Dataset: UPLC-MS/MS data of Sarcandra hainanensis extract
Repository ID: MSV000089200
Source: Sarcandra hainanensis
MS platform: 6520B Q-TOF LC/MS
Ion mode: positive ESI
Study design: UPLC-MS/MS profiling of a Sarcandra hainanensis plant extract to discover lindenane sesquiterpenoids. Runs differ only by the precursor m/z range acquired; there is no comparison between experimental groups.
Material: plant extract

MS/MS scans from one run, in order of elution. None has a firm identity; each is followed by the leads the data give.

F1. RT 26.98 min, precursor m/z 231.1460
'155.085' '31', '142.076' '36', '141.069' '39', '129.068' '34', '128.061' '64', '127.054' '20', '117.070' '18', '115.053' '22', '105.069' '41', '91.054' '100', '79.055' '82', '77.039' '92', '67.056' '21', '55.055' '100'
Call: Tentative formulas, best first: C14H19N2O+ 0.25. Fragments with one fitting formula: 91.054 C7H7+, 79.055 C6H7+, 77.039 C6H5+, 55.055 C4H7+. Possible markers: 91.054 (benzyl or tropylium).

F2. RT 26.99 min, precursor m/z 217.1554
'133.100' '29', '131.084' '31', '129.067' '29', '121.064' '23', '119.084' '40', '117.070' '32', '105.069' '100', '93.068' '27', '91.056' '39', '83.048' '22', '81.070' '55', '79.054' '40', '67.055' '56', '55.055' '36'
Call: The ion is C15H21O+. This scan alone may not settle the call.
Peak formulas, by exact mass: m/z 55.055 C4H7+; m/z 67.055 C5H7+; m/z 79.054 C6H7+; m/z 81.070 C6H9+; m/z 83.048 C5H7O+; m/z 93.068 C7H9+; m/z 105.069 C8H9+; m/z 117.070 C9H9+; m/z 119.084 C9H11+ (C6H10O lost); m/z 121.064 C8H9O+ (C7H12 lost)

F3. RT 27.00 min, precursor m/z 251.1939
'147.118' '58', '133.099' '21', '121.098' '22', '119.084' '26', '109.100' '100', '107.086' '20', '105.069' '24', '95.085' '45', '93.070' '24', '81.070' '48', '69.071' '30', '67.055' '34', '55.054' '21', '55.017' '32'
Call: Not annotated.

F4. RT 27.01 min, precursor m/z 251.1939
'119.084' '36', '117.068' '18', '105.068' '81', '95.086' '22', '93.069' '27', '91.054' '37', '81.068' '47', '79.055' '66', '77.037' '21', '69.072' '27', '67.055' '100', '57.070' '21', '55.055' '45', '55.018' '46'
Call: Tentative formulas, best first: C11H27N2O4+ 0.11. Fragments with one fitting formula: 57.070 C4H9+.

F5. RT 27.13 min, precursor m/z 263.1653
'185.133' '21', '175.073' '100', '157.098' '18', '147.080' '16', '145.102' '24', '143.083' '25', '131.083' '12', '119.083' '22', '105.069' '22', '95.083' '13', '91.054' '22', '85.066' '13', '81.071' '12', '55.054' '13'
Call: Ion formula probably C16H23O3+.
Peak formulas, by exact mass: m/z 55.054 C4H7+; m/z 81.071 C6H9+; m/z 85.066 C5H9O+; m/z 91.054 C7H7+; m/z 105.069 C8H9+; m/z 147.080 C10H11O+; m/z 175.073 C11H11O2+ (C5H12O lost); m/z 185.133 C14H17+ (C2H6O3 lost)

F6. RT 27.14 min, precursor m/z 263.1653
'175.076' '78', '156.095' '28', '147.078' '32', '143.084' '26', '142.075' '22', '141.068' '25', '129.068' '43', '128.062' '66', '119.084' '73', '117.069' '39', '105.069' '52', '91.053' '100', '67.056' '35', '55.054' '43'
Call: Ion formula probably C16H23O3+.
Peak formulas, by exact mass: m/z 55.054 C4H7+; m/z 91.053 C7H7+; m/z 105.069 C8H9+; m/z 117.069 C9H9+; m/z 119.084 C9H11+; m/z 141.068 C11H9+; m/z 143.084 C11H11+; m/z 147.078 C10H11O+; m/z 175.076 C11H11O2+ (C5H12O lost)

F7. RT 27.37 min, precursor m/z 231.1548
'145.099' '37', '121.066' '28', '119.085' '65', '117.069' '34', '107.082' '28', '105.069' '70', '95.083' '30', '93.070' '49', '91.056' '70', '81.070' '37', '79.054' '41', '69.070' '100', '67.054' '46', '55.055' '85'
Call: Fragments with one fitting formula: 81.070 C6H9+, 69.070 C5H9+, 55.055 C4H7+.

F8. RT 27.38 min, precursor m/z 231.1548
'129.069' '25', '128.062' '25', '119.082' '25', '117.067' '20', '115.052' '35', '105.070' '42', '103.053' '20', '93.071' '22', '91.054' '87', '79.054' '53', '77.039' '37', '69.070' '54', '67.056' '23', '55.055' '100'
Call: Fragments with one fitting formula: 55.055 C4H7+.

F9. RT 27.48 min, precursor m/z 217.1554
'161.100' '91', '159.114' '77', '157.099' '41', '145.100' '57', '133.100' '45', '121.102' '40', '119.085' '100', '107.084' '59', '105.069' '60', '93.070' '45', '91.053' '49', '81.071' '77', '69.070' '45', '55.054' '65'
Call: The ion is C15H21O+. This scan alone may not settle the call.
Peak formulas, by exact mass: m/z 55.054 C4H7+; m/z 69.070 C5H9+; m/z 81.071 C6H9+; m/z 91.053 C7H7+; m/z 93.070 C7H9+; m/z 105.069 C8H9+; m/z 107.084 C8H11+; m/z 119.085 C9H11+ (C6H10O lost); m/z 157.099 C12H13+ (C3H8O lost)

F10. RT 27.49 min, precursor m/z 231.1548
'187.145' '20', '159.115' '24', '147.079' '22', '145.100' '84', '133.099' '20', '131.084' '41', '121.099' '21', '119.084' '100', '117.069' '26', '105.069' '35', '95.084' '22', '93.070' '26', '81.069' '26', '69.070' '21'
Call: No annotation.

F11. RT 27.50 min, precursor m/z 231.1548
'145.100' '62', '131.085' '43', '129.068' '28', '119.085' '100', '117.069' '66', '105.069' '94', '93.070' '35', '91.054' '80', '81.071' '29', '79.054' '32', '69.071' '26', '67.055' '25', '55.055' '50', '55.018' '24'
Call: Fragments with one fitting formula: 81.071 C6H9+, 69.071 C5H9+, 67.055 C5H7+, 55.055 C4H7+, 55.018 C3H3O+.

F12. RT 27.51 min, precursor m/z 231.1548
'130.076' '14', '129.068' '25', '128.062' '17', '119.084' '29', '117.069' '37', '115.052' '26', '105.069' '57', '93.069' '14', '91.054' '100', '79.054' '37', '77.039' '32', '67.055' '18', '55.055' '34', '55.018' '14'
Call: Fragments with one fitting formula: 67.055 C5H7+, 55.055 C4H7+, 55.018 C3H3O+.

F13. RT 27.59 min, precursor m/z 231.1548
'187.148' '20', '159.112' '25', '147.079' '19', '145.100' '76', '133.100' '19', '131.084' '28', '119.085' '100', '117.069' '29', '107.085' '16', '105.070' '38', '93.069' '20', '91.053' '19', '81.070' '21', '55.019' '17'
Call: Fragments with one fitting formula: 81.070 C6H9+, 55.019 C3H3O+.

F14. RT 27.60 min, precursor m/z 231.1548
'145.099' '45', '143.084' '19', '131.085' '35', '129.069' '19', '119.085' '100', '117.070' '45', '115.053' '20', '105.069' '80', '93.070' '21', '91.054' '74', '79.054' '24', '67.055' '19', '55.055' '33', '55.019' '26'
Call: Fragments with one fitting formula: 67.055 C5H7+, 55.055 C4H7+, 55.019 C3H3O+.

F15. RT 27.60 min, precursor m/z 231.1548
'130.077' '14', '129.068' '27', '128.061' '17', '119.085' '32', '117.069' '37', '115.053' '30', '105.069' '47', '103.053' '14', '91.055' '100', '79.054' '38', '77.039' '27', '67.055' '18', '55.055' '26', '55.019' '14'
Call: Fragments with one fitting formula: 67.055 C5H7+, 55.055 C4H7+.
